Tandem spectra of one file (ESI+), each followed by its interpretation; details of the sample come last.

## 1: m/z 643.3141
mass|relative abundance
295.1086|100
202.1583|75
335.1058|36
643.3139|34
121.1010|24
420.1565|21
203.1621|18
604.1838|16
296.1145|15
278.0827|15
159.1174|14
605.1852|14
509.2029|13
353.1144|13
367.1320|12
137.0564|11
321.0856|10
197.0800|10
Small ions: 159.1174 C12H15+, 121.1010 C9H13+. No formula scored well. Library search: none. tR 5.0 min.

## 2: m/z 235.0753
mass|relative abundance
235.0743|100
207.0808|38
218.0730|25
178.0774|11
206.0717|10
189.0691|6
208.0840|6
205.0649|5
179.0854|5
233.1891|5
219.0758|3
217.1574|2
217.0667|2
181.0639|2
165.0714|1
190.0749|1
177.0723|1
Ion formula probably C16H11O2+. This spectrum alone may not be enough to confirm it. tR 6.0 min.
Ranked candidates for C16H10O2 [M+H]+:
benzo[a]oxanthrene, c1ccc2c(c1)Oc1ccc3ccccc3c1O2: 29%
benzo[b]oxanthrene, c1ccc2c(c1)Oc1cc3ccccc3cc1O2: 10%
c1ccc2c(c1)Oc1cccc3cccc(c13)O2: 4%
other: 57%
Annotated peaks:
178.0774 C14H10+•
179.0854 C14H11+ loss of C2O2
205.0649 C15H9O+ loss of CH2O
207.0808 C15H11O+ loss of CO
218.0730 C16H10O+•
235.0743 precursor

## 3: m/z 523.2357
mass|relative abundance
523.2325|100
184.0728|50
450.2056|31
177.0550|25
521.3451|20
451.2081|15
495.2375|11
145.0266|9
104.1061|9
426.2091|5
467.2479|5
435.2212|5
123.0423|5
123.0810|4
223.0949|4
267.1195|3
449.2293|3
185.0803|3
Small ions: 123.0810 C8H11O+. No formula scored well. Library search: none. tR 7.2 min.

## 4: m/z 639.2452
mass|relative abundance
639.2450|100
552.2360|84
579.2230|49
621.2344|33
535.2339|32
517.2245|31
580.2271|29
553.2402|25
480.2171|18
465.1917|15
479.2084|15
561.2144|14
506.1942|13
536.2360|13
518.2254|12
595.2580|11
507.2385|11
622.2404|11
C35H35N4O8+; most likely C35H34N4O8 as [M+H]+. No structure assigned. tR 7.3 min.

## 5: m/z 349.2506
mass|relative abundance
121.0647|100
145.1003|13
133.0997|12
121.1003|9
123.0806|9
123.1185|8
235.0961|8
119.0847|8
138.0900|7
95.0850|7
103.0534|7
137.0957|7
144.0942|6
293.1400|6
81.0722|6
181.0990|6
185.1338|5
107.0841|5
Small ions: 123.0806 C8H11O+, 121.0647 C8H9O+. Formula candidates: C18H38O4P+, score 0.15. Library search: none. tR 7.3 min.

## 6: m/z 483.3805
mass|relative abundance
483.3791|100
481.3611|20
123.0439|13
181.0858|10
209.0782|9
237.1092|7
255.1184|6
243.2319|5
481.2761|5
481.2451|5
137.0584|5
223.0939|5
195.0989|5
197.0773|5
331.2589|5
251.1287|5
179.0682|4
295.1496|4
No formula scored well. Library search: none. tR 8.0 min.

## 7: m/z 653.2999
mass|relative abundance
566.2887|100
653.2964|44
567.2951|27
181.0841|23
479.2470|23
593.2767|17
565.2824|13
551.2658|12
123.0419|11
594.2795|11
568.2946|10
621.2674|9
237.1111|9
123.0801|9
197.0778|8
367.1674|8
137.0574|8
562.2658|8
Ion formula probably C37H41N4O7+. This scan alone may not settle the call. tR 8.8 min.

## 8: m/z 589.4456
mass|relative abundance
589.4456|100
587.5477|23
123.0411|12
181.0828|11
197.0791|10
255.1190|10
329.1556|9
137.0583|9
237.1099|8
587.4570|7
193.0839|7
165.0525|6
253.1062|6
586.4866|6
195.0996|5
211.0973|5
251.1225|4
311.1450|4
No formula scored well. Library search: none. tR 9.4 min.

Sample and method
Organism or sample type: Ceratotherium simum simum
Acquired on: maXis
Preparation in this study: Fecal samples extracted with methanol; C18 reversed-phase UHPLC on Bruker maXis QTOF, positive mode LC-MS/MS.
Sample metadata: material: feces; method: C18 UHPLC, Bruker maXis QTOF, positive mode; extract: methanol
Dataset: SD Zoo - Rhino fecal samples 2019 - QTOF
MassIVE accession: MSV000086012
